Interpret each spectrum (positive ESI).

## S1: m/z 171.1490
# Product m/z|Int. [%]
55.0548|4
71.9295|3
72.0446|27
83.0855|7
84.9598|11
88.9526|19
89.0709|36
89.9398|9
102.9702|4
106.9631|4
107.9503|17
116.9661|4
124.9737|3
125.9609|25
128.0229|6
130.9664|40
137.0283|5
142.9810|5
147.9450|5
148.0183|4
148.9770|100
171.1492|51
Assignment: Ion formula probably C9H19N2O+. Much of the strong signal is not assigned to this ion. Observed at 0.7 min.

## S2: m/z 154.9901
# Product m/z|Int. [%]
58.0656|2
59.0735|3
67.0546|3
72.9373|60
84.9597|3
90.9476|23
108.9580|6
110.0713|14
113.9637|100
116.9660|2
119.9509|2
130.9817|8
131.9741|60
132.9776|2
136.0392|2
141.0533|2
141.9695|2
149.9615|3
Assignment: Reads as inorganic or metal-containing ion. Observed at 0.7 min.

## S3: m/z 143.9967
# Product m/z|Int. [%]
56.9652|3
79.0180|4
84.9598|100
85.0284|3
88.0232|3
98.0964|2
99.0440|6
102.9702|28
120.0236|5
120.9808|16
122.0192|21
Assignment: Reads as inorganic or metal-containing ion. Observed at 0.7 min.

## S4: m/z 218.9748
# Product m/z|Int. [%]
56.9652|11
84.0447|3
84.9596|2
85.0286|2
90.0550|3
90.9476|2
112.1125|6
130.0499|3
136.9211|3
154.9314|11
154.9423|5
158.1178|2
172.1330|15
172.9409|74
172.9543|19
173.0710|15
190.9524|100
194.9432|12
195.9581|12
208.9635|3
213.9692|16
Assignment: Reads as inorganic or metal-containing ion. Observed at 0.7 min.

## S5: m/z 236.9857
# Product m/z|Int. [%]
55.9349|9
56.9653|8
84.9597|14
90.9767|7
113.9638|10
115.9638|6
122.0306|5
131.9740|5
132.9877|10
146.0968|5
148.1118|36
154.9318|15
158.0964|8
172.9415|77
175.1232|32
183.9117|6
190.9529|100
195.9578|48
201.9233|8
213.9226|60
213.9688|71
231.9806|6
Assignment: Reads as inorganic or metal-containing ion. Observed at 0.7 min.

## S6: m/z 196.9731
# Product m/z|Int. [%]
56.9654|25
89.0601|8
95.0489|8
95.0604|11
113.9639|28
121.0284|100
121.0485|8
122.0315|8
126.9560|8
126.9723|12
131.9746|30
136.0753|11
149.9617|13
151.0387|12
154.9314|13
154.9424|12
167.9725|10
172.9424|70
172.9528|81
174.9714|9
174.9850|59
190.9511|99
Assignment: Reads as inorganic or metal-containing ion. Observed at 0.7 min.

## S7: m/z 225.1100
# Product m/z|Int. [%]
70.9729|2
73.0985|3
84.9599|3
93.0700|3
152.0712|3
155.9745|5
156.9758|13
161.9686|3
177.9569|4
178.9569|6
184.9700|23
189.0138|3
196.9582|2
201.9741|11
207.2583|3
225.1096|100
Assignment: Small ions: 152.0712 C8H10NO2+. Observed at 0.7 min.

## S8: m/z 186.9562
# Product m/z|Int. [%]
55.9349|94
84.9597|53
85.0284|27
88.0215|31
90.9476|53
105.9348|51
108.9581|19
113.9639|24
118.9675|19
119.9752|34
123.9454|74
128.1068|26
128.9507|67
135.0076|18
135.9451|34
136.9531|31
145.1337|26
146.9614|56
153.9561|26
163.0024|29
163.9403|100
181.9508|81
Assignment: Reads as inorganic or metal-containing ion. Observed at 0.7 min.

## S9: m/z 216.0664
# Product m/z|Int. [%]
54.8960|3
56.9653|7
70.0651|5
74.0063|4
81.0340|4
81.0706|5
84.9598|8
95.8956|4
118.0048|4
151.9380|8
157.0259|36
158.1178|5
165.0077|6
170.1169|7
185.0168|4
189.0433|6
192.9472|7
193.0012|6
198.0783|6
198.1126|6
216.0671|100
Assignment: Small ions: 81.0340 C5H5O+. Observed at 0.7 min.

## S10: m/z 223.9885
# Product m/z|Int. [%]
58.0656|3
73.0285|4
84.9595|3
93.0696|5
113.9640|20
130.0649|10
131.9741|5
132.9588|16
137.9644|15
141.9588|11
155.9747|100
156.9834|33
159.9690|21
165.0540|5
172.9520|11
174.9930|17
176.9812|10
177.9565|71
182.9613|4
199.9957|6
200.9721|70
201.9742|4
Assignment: Reads as inorganic or metal-containing ion. Observed at 0.7 min.

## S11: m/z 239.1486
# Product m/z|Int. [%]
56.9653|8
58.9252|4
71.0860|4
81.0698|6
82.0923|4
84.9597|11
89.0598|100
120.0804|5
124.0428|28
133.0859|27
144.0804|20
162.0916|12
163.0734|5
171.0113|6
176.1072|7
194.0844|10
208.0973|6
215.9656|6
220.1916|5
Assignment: Ion formula probably C10H23O6+. Possibly formed in the source. Observed at 0.7 min.
Fragment ions: 71.0860 C5H11+ (loss of C5H12O6); 81.0698 C6H9+ (loss of C4H14O6); 89.0598 C4H9O2+ (loss of C6H14O4); 133.0859 C6H13O3+ (loss of C4H10O3)

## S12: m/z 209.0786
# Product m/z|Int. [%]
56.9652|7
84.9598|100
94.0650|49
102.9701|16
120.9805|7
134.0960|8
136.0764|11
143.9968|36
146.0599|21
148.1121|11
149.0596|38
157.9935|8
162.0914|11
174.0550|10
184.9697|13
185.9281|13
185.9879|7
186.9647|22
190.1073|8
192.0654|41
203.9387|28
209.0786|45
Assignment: Ion formula probably C9H14NaO4+. Another ion of the same compound would help confirm this. Much of the strong signal is not assigned to this ion. Observed at 0.7 min.

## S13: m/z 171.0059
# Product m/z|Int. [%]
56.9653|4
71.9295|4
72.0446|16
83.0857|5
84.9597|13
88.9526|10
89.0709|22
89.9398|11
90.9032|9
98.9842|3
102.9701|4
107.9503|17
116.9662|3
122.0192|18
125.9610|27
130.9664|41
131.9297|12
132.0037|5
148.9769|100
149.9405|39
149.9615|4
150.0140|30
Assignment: Reads as inorganic or metal-containing ion. Observed at 0.7 min.

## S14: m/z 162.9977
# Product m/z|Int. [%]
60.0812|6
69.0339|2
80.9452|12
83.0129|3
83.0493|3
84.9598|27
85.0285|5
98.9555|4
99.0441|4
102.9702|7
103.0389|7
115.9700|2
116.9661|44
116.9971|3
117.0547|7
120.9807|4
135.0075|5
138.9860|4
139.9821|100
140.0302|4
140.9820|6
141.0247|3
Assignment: Reads as inorganic or metal-containing ion. A better scan would help confirm this. Observed at 0.7 min.

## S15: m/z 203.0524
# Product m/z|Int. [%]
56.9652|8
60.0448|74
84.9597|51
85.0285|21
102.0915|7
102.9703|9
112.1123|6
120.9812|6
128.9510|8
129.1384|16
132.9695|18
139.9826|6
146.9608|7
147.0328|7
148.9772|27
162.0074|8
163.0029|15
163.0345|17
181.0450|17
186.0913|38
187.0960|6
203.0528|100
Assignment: Probably not a sample metabolite as such: calcium adduct ion, CaC6H15N2OS+. Observed at 0.7 min.

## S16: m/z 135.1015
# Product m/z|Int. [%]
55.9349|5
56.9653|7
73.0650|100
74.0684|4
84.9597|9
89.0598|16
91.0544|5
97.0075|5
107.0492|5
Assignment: Likely 2-(2-Ethoxyethoxy)ethanol, CCOCCOCCO (C6H14O3, [M+H]+). Likely class: Organooxygen compounds. Observed at 0.7 min.
Structure candidates for C6H14O3 [M+H]+, most likely first: 2-(2-Ethoxyethoxy)ethanol, CCOCCOCCO, p=80%; none of these, p=20%
Fragment ions: 73.0650 C4H9O+ (loss of C2H6O2); 89.0598 C4H9O2+ (loss of C2H6O)

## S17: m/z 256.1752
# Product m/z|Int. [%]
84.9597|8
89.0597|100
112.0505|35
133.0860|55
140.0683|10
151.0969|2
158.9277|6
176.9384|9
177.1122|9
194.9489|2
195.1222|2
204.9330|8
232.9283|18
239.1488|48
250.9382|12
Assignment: Likely pentaethylene glycol, OCCOCCOCCOCCOCCO (C10H22O6, [M+NH4]+). Likely class: Organooxygen compounds. Observed at 0.8 min.
Structure candidates for C10H22O6 [M+NH4]+, most likely first: pentaethylene glycol, OCCOCCOCCOCCOCCO, p=82%; none of these, p=18%
Fragment ions: 89.0597 C4H9O2+ (loss of C6H17NO4); 133.0860 C6H13O3+ (loss of C4H13NO3); 177.1122 C8H17O4+ (loss of C2H9NO2); 239.1488 C10H23O6+ (loss of NH3)

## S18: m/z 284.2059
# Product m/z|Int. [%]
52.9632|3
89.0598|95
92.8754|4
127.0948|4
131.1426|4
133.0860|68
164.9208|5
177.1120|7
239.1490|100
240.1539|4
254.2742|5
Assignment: Tentatively 3,6,9,12,15-Pentaoxaheptadecan-1-ol, CCOCCOCCOCCOCCOCCO (C12H26O6, [M+NH4]+). Likely class: Organooxygen compounds. Observed at 0.8 min.
Structure candidates for C12H26O6 [M+NH4]+, most likely first: 3,6,9,12,15-Pentaoxaheptadecan-1-ol, CCOCCOCCOCCOCCOCCO, p=54%; none of these, p=46%
Fragment ions: 89.0598 C4H9O2+ (loss of C8H21NO4); 131.1426 C8H19O+ (loss of C4H11NO5); 133.0860 C6H13O3+ (loss of C6H17NO3); 239.1490 C10H23O6+ (loss of C2H7N)

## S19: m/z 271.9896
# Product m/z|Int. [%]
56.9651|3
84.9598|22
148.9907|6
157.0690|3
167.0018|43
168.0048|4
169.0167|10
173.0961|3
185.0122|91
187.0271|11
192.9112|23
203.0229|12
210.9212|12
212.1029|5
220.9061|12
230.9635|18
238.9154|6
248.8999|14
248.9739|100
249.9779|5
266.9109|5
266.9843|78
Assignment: Reads as metal adduct ion. Observed at 0.8 min.

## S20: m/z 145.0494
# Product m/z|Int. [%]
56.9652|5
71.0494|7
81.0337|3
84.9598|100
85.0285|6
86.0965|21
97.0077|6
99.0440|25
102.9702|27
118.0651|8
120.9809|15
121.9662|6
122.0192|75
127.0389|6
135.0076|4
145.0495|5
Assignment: Mass differences fit CH2O2 to 99.0440. Small ions: 127.0389 C6H7O3+, 99.0440 C5H7O2+, 85.0285 C4H5O2+, 71.0494 C4H7O+. Observed at 0.8 min.

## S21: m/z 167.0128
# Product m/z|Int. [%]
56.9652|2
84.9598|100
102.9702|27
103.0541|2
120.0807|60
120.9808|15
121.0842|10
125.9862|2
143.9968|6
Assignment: Probably not a sample metabolite as such: calcium adduct ion, CaC5H7N2O2+. Observed at 0.8 min.

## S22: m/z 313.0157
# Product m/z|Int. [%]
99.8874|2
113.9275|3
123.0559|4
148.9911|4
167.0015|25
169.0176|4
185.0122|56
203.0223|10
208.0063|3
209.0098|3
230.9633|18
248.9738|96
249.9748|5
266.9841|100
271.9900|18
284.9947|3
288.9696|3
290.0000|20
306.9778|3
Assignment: Reads as metal adduct ion. Observed at 0.8 min.
